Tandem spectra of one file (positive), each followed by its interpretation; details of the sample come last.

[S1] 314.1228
87.0317[0.05] 97.0286[0.61] [C5H5O2+] 107.0492[0.13] [C7H7O+] 108.0445[0.05] [C6H6NO+] 114.0551[0.12] [C5H8NO2+] 119.0494[0.09] [C8H7O+] 123.0442[0.19] [C7H7O2+] 131.0577[0.07] 136.0620[1.00] 136.0756[0.13] [C8H10NO+] 143.0163[0.05] 146.0604[0.05] [C9H8NO+] 147.0443[0.10] [C9H7O2+] 148.0759[0.13] [C9H10NO+] 154.0503[0.08] [C7H8NO3+] 160.0759[0.06] [C10H10NO+] 164.0569[0.09] 165.0549[0.16] [C9H9O3+] 178.0726[0.04] 179.0357[0.04] 214.0869[0.04] [C13H12NO2+] 250.1078[0.46] [C13H16NO4+] 268.1180[0.07] [C13H18NO5+] 278.1022[0.38] [C14H16NO5+] 296.0795[0.06] 296.1122[0.44] [C14H18NO6+]
ID: Ion formula probably C14H20NO7+. Confidence 0.72. RT = 2.5 min

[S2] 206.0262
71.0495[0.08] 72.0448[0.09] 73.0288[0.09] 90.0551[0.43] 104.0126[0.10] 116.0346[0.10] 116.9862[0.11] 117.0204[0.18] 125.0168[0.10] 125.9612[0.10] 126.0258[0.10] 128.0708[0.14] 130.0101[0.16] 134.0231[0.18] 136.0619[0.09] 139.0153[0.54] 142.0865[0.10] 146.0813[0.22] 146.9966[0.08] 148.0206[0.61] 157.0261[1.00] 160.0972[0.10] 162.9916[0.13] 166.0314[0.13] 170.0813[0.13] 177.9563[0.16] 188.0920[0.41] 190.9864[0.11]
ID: No confident formula. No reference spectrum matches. RT = 2.6 min

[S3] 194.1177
107.0493[0.11] [C7H7O+] 135.0442[0.92] [C8H7O2+] 152.0710[0.04] [C8H10NO2+] 194.1178[1.00] [C11H16NO2+ (precursor)]
ID: [M]+ of C11H16NO2; a weak lead is (4-carboxyphenyl)methyl-trimethylazanium, C[N+](C)(C)Cc1ccc(C(=O)O)cc1 or something close to it. Confidence 0.52. RT = 2.5 min.
Chance of each structure for C11H16NO2 [M]+: 0.33 (4-carboxyphenyl)methyl-trimethylazanium, C[N+](C)(C)Cc1ccc(C(=O)O)cc1 | 0.06 (3-carboxyphenyl)methyl-trimethylazanium, C[N+](C)(C)Cc1cccc(C(=O)O)c1 | 0.61 other

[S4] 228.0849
70.0655[0.03] [C4H8N+] 73.0288[0.03] [C3H5O2+] 80.0497[0.09] [C5H6N+] 83.0493[0.03] [C5H7O+] 85.0287[0.04] [C4H5O2+] 97.0285[0.06] [C5H5O2+] 99.0442[0.04] [C5H7O2+] 108.0447[0.05] [C6H6NO+] 110.0602[0.04] [C6H8NO+] 111.9685[0.02] 119.0178[0.03] 126.0553[0.06] [C6H8NO2+] 131.0020[0.03] 138.0549[0.05] [C7H8NO2+] 138.0915[0.04] 149.0124[0.09] 154.0502[0.39] [C7H8NO3+] 164.0707[0.06] 168.0745[0.05] 170.0338[0.17] 170.0813[0.04] [C8H12NO3+] 179.0391[0.20] 180.0659[0.04] 182.0805[0.07] 182.1176[0.11] 210.0746[0.23] [C8H13NNaO4+] 210.1134[0.03] 228.0852[1.00] [C8H15NNaO5+ (precursor)]
ID: Ion formula probably C8H15NNaO5+. This scan alone may not settle the call. Confidence 0.72. RT = 2.5 min

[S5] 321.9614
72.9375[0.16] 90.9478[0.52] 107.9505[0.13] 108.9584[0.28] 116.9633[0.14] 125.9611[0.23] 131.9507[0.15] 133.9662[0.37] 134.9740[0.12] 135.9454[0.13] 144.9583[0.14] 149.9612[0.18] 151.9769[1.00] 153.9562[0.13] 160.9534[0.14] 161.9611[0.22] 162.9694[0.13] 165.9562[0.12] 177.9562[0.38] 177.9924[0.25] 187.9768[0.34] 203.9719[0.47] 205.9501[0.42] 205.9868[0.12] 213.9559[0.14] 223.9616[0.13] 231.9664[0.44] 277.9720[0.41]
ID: Reads as inorganic or metal-containing ion. Confidence 0.80. RT = 2.5 min

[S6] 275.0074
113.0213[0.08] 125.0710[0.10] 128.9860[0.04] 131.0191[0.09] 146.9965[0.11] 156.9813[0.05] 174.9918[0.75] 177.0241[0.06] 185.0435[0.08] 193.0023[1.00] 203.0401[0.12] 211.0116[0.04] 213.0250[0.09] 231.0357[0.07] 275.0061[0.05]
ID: Reads as metal adduct ion. This scan alone may not settle the call. Confidence 0.87. RT = 2.4 min

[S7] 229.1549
70.0655[0.15] [C4H8N+] 113.9640[0.03] 114.0551[0.03] [C5H8NO2+] 114.0913[0.01] [C6H12NO+] 124.0759[0.03] [C7H10NO+] 131.0191[0.01] 131.9744[0.02] 134.9738[0.01] 142.0865[0.25] [C7H12NO2+] 157.0349[0.01] 170.0813[0.02] [C8H12NO3+] 229.1551[1.00] [C11H21N2O3+ (precursor)]
ID: Tentatively Tmap, CC(C(=O)N1CCCC1C(=O)[O-])[N+](C)(C)C (C11H21N2O3, [M]+). Likely class: Carboxylic acids and derivatives. Confidence 0.68. RT = 2.5 min.
Chance of each structure for C11H20N2O3 [M]+: 0.68 Tmap, CC(C(=O)N1CCCC1C(=O)[O-])[N+](C)(C)C | 0.32 other

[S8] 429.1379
185.0423[0.01] [C6H10NaO5+] 205.0474[0.11] [C9H10NaO4+] 266.0759[0.01] 267.0840[0.12] [C11H16NaO6+] 267.1104[0.01] 429.1373[1.00] [C17H26NaO11+ (precursor)]
ID: [M+Na]+ of C17H26O11; a weak lead is COc1cc(C(O)C(O)CO)cc(OC)c1OC1OC(CO)C(O)C(O)C1O or something close to it. Confidence 0.69. RT = 2.3 min.
Chance of each structure for C17H26O11 [M+Na]+: 0.69 COc1cc(C(O)C(O)CO)cc(OC)c1OC1OC(CO)C(O)C(O)C1O | 0.31 other

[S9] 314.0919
97.0286[0.61] [C5H5O2+] 107.0492[0.05] [C7H7O+] 114.0552[0.05] [C5H8NO2+] 119.0492[0.04] [C8H7O+] 123.0442[0.07] [C7H7O2+] 136.0620[1.00] [C5H6N5+] 143.0165[0.04] [C6H7O2S+] 147.0443[0.04] 148.0758[0.06] [C9H10NO+] 164.0569[0.09] [C6H6N5O+] 165.0549[0.06] 178.0728[0.05] [C7H8N5O+] 250.1080[0.16] 278.1022[0.15] 296.0794[0.06] 296.1129[0.19]
ID: [M+H]+ of C11H15N5O4S; a weak lead is 5'-Deoxy-5'-(methylsulfinyl)adenosine, C[S+]([O-])CC1OC(n2cnc3c(N)ncnc32)C(O)C1O or something close to it. Likely class: 5'-deoxyribonucleosides. Confidence 0.68. RT = 2.4 min.
Chance of each structure for C11H15N5O4S [M+H]+: 0.31 5'-Deoxy-5'-(methylsulfinyl)adenosine, C[S+]([O-])CC1OC(n2cnc3c(N)ncnc32)C(O)C1O | 0.69 other

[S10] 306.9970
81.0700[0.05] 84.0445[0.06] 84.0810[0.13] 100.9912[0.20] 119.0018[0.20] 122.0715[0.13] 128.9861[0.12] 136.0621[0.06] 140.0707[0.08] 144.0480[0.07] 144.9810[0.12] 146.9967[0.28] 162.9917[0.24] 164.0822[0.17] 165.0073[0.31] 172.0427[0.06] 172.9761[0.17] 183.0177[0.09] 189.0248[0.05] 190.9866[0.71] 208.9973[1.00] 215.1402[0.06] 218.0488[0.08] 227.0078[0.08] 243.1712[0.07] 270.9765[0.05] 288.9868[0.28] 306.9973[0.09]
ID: Probably not a sample metabolite as such: calcium adduct ion, CaC8H11O10+. Confidence 0.92. RT = 2.6 min

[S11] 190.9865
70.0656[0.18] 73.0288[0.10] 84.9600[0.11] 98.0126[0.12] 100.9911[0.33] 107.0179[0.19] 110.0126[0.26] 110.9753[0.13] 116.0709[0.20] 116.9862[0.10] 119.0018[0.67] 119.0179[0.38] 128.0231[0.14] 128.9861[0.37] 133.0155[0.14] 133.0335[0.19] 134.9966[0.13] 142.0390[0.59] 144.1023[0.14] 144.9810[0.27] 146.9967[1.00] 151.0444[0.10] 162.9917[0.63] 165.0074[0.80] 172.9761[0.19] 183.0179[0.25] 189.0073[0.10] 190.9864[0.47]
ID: Probably not a sample metabolite as such: calcium adduct ion, CaC4H7O6+. Confidence 0.67. RT = 2.5 min

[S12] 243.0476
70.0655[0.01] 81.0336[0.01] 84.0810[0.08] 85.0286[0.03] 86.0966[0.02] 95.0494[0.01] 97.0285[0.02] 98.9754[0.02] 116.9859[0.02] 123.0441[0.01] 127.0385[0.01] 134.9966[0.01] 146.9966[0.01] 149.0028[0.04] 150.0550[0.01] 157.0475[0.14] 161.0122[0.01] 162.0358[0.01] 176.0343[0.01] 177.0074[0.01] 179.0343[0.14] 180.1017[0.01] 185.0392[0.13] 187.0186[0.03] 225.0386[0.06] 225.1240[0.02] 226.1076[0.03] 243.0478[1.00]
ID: Mass differences fit C3H2O3 to 157.0475. By mass alone: 97.0285 C5H5O2+, 85.0286 C4H5O2+, 81.0336 C5H5O+. No confident formula. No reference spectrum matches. RT = 2.5 min

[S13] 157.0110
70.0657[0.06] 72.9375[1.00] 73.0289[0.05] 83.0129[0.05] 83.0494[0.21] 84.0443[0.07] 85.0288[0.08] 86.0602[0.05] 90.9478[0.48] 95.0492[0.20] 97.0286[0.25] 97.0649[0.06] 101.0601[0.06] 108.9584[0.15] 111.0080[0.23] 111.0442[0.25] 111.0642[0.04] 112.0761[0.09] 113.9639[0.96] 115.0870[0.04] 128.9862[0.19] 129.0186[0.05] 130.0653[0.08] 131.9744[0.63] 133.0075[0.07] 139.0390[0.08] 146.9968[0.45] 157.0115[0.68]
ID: Ion formula probably C4H6NaO5+. Some main peaks are unassigned, so the spectrum may be mixed. RT = 2.5 min

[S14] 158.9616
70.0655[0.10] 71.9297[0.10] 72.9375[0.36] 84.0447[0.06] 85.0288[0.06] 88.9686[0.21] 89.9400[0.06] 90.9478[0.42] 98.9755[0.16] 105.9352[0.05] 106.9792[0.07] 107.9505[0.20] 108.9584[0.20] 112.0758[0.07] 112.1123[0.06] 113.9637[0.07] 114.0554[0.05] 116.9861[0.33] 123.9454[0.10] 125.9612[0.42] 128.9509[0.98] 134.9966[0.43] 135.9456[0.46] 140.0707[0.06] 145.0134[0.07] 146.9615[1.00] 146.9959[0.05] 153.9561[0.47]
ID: Reads as inorganic or metal-containing ion. Confidence 0.80. RT = 2.4 min

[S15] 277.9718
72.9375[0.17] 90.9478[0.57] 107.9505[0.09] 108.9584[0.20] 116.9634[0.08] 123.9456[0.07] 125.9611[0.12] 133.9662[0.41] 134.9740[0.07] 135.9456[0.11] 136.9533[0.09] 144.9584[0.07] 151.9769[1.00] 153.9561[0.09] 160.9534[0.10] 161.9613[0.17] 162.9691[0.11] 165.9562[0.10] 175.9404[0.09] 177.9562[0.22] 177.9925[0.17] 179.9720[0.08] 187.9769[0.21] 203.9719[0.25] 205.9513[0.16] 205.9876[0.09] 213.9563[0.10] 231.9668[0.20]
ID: Reads as inorganic or metal-containing ion. Confidence 0.80. RT = 2.5 min

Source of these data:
Organism listed for the study: Solanum lycopersicum
Instrument: Q Exactive
Study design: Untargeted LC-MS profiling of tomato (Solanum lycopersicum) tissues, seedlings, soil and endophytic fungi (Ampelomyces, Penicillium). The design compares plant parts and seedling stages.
Material: soil
Extract: methanol-water (1:1)
Method: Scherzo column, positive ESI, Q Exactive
Title: Tomato Endophyte Positive Mode
